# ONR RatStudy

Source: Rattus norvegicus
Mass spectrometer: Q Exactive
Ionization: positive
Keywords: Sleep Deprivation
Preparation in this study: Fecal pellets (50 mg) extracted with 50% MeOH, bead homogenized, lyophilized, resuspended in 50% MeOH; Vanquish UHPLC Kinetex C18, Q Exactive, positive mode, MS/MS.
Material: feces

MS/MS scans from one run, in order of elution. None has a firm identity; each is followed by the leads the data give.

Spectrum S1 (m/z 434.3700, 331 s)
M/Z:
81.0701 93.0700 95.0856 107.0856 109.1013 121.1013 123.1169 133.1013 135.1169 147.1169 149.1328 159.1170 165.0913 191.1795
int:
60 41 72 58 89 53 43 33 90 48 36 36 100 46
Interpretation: Low-mass fragments fit 159.1170 C12H15+, 149.1328 C11H17+, 147.1169 C11H15+, 135.1169 C10H15+, 133.1013 C10H13+, 123.1169 C9H15+, 121.1013 C9H13+, 109.1013 C8H13+, 107.0856 C8H11+, 95.0856 C7H11+, 93.0700 C7H9+, 81.0701 C6H9+. No formula scored well. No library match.

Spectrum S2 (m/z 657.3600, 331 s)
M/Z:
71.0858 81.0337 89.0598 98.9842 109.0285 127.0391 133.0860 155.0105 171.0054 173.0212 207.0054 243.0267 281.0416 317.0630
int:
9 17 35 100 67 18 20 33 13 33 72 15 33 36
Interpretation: Low-mass fragments fit 89.0598 C4H9O2+, 71.0858 C5H11+. Tentative formulas, best first: C35H54NaO10+ (score 0.12, explains 100%). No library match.

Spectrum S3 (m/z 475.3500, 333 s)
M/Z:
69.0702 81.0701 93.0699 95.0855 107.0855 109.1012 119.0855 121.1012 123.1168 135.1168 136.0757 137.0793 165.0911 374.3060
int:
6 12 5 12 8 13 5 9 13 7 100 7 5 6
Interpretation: Low-mass fragments fit 135.1168 C10H15+, 123.1168 C9H15+, 121.1012 C9H13+, 109.1012 C8H13+, 107.0855 C8H11+, 95.0855 C7H11+, 93.0699 C7H9+, 81.0701 C6H9+, 69.0702 C5H9+. Tentative formulas, best first: C28H47N2O4+ (score 0.10, explains 95%); C23H47N4O6+ (score 0.09, explains 100%). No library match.

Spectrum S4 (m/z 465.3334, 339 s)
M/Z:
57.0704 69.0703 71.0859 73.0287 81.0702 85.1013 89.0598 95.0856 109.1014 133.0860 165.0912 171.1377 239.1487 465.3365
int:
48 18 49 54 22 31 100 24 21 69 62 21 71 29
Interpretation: Tentative composition C29H46NaO3+. Another ion of the same compound would help confirm this.
Peak assignments: 57.0704 = C4H9+; 69.0703 = C5H9+; 71.0859 = C5H11+; 73.0287 = C3H5O2+; 81.0702 = C6H9+; 85.1013 = C6H13+; 95.0856 = C7H11+; 109.1014 = C8H13+; 165.0912 = C10H13O2+; 171.1377 = C10H19O2+; 465.3365 = C29H46NaO3+ precursor

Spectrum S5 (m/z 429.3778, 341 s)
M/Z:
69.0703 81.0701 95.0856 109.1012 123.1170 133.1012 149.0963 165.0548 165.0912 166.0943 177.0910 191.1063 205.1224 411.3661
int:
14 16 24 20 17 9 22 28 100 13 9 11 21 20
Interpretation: Losses from the precursor: H2O to 411.3661. Low-mass fragments fit 133.1012 C10H13+, 123.1170 C9H15+, 109.1012 C8H13+, 95.0856 C7H11+, 81.0701 C6H9+, 69.0703 C5H9+. No formula scored well. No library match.

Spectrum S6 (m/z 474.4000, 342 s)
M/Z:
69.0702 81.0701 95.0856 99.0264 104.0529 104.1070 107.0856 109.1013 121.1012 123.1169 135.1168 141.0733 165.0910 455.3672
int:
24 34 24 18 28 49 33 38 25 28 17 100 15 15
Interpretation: Low-mass fragments fit 135.1168 C10H15+, 123.1169 C9H15+, 121.1012 C9H13+, 109.1013 C8H13+, 107.0856 C8H11+, 104.1070 C5H14NO+, 95.0856 C7H11+, 81.0701 C6H9+, 69.0702 C5H9+. No formula scored well. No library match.

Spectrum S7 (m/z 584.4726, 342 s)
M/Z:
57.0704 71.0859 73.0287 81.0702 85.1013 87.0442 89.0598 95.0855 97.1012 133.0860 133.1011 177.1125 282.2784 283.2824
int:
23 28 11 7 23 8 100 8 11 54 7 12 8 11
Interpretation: [M+NH4]+ of C30H62O9; a weak lead is CCCCCCCCCCCCCCOCCOCCOCCOCCOCCOCCOCCOCCO or something close to it. Likely class: Organooxygen compounds.
Structure candidates for C30H62O9 [M+NH4]+, most likely first: 0.58 CCCCCCCCCCCCCCOCCOCCOCCOCCOCCOCCOCCOCCO; 0.42 other
Peak assignments: 57.0704 = C4H9+; 71.0859 = C5H11+; 73.0287 = C3H5O2+; 81.0702 = C6H9+; 85.1013 = C6H13+; 87.0442 = C4H7O2+; 89.0598 = C4H9O2+; 95.0855 = C7H11+; 97.1012 = C7H13+; 133.0860 = C6H13O3+; 133.1011 = C10H13+; 177.1125 = C8H17O4+; 282.2784 = C18H36NO+

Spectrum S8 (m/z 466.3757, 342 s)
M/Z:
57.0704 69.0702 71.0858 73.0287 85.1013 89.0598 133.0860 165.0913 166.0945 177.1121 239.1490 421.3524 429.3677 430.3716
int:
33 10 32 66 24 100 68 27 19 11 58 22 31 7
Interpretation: Likely formula C24H48O7 ([M+NH4]+, ion C24H52NO7+). This scan alone may not settle the call.
Structure candidates for C24H48O7 [M+NH4]+, most likely first: 0.05 CCCCCCCCCCCCCC(=O)OCCOCCOCCOCCOCCO; 0.05 CCCCCCCCCCCCCOCCOCCOCCOCCOCCOC=O (in silico); 0.03 CCCCCCCCCCCCOCCOCCOCCOCCOCCOC(C)=O; 0.87 other
Peak assignments: 57.0704 = C4H9+; 69.0702 = C5H9+; 71.0858 = C5H11+; 73.0287 = C3H5O2+; 85.1013 = C6H13+; 165.0913 = C10H13O2+; 239.1490 = C10H23O6+; 421.3524 = C23H49O6+

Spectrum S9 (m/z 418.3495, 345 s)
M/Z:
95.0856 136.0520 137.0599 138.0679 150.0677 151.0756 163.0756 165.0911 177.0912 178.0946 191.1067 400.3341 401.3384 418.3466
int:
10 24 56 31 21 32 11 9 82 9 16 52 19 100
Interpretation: Low-mass fragments fit 95.0856 C7H11+. No formula scored well. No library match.

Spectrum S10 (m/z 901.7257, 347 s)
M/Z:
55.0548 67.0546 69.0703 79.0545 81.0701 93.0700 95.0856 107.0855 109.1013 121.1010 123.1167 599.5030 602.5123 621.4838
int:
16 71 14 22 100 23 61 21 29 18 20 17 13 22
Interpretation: Tentative composition C57H98NaO6+.
Peak assignments: 55.0548 = C4H7+; 67.0546 = C5H7+; 69.0703 = C5H9+; 79.0545 = C6H7+; 81.0701 = C6H9+; 93.0700 = C7H9+; 95.0856 = C7H11+; 107.0855 = C8H11+; 109.1013 = C8H13+; 121.1010 = C9H13+; 123.1167 = C9H15+

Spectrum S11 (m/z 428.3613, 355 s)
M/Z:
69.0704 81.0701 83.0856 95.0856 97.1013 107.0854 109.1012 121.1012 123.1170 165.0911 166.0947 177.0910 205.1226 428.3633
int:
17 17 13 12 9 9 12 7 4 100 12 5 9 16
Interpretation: Low-mass fragments fit 121.1012 C9H13+, 109.1012 C8H13+, 107.0854 C8H11+, 97.1013 C7H13+, 95.0856 C7H11+, 83.0856 C6H11+, 81.0701 C6H9+, 69.0704 C5H9+. No formula scored well. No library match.

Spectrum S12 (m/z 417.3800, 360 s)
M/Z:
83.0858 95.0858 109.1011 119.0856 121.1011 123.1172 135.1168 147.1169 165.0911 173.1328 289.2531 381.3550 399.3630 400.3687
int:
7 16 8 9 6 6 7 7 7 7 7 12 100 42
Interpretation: Low-mass fragments fit 173.1328 C13H17+, 147.1169 C11H15+, 135.1168 C10H15+, 123.1172 C9H15+, 121.1011 C9H13+, 119.0856 C9H11+, 109.1011 C8H13+, 95.0858 C7H11+, 83.0858 C6H11+. No formula scored well. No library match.

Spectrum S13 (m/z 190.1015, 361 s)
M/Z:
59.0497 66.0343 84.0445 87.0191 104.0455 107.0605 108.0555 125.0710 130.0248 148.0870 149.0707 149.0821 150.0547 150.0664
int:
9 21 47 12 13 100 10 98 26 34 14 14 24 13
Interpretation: Low-mass fragments fit 84.0445 C4H6NO+, 59.0497 C3H7O+. No formula scored well. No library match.

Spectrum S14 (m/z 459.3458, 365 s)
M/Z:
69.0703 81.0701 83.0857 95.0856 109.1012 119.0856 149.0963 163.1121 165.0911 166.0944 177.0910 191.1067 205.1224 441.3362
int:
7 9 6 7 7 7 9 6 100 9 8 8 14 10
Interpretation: Likely formula C29H46O4 ([M+H]+, ion C29H47O4+). Likely class: Prenol lipids.
Structure candidates for C29H46O4 [M+H]+, most likely first: 0.14 CC(=CCCC(C)CCCC(C)CCCC1(C)CCc2c(C)c(O)c(C)c(C)c2O1)C(=O)O (in silico); 0.10 Cc1c(C)c2c(c(C=O)c1O)CCC(C)(C(=O)CCC(C)CCCC(C)CCCC(C)C)O2; 0.76 other
Peak assignments: 69.0703 = C5H9+; 81.0701 = C6H9+; 83.0857 = C6H11+; 95.0856 = C7H11+; 109.1012 = C8H13+; 119.0856 = C9H11+; 149.0963 = C10H13O+; 163.1121 = C11H15O+; 165.0911 = C10H13O2+; 177.0910 = C11H13O2+; 191.1067 = C12H15O2+; 205.1224 = C13H17O2+; 441.3362 = C29H45O3+

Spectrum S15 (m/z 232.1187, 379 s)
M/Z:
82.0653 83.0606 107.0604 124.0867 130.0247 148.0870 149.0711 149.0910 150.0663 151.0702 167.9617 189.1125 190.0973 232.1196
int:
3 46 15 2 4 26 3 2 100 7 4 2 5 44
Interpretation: Likely formula C11H13N5O ([M+H]+, ion C11H14N5O+).
Peak assignments: 83.0606 = C4H7N2+; 107.0604 = C6H7N2+; 148.0870 = C8H10N3+; 150.0663 = C7H8N3O+; 190.0973 = C10H12N3O+; 232.1196 = C11H14N5O+ precursor
